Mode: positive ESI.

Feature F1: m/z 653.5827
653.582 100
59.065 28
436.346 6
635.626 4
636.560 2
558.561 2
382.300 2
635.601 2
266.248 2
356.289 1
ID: Ion formula C39H77N2O5+; adduct and structure open. Another ion of the same compound would help confirm this. Retention time: 478 s.

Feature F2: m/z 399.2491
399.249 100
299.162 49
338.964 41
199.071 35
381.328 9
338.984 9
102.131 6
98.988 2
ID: Ion formula C18H40O7P+; adduct and structure open. A better scan would help confirm this. Retention time: 479 s.

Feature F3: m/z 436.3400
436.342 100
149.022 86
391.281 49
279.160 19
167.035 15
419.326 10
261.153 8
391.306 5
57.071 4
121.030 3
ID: Ion formula C26H46NO4+; adduct and structure open. A better scan would help confirm this. Retention time: 502 s.

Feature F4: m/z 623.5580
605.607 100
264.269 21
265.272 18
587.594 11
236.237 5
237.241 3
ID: Ion formula C39H75O5+; adduct and structure open. Some main peaks are unassigned, so the spectrum may be mixed. Retention time: 507 s.

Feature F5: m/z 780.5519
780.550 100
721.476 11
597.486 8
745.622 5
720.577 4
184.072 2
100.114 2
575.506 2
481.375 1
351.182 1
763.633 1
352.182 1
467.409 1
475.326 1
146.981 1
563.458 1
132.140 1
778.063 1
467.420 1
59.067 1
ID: Tentative composition C42H80NNaO8P+. The call may need more than this one scan. Retention time: 509 s.
Peaks: 184.072 = C9H12O4+• | 721.476 = C39H71NaO8P+ (loss of C3H9N) | 780.550 = C42H80NNaO8P+ precursor

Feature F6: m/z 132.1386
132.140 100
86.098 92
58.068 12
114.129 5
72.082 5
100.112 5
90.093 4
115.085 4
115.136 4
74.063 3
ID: Tentative composition C7H18NO+. A better scan would help confirm this. Retention time: 512 s.

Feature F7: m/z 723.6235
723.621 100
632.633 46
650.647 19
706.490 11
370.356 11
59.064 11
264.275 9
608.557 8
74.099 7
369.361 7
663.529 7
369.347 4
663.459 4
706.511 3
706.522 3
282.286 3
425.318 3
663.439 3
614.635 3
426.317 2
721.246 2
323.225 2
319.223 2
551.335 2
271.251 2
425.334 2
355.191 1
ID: Ion formula C43H83N2O6+; adduct and structure open. Another ion of the same compound would help confirm this. Retention time: 530 s.

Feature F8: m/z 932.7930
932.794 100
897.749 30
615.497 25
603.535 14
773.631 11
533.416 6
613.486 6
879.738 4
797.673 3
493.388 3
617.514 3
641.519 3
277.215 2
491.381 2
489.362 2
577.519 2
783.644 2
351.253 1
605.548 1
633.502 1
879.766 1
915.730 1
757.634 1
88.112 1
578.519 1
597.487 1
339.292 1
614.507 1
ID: Ion formula C57H106NO8+; adduct and structure open. Likely class: Glycerolipids. Retention time: 532 s.
Peaks: 351.253 = C21H35O4+ | 493.388 = C30H53O5+ | 577.519 = C37H69O4+ | 603.535 = C39H71O4+ | 605.548 = C39H73O4+ | 615.497 = C39H67O5+ | 617.514 = C39H69O5+ | 757.634 = C48H85O6+ | 773.631 = C48H85O7+ | 879.766 = C54H103O8+ (loss of C3H3N) | 932.794 = C57H106NO8+ precursor

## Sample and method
Study design: Mice fed a 5% ethanol diet for 10 days were injected with adenovirus expressing shRNA against Bmal1 or a control shRNA (Lacz) to test how Bmal1 knockdown affects liver metabolism. Liver tissue from each group was pooled. Pooled plasma, lipid standards and pooled experiment samples served as QC and standards.
Run type: pooled QC
Method: positive mode
Dataset: Metabolomics Workbench ST000674 - GNPS - Bmal1-ethanol based diet and liver injury
Repository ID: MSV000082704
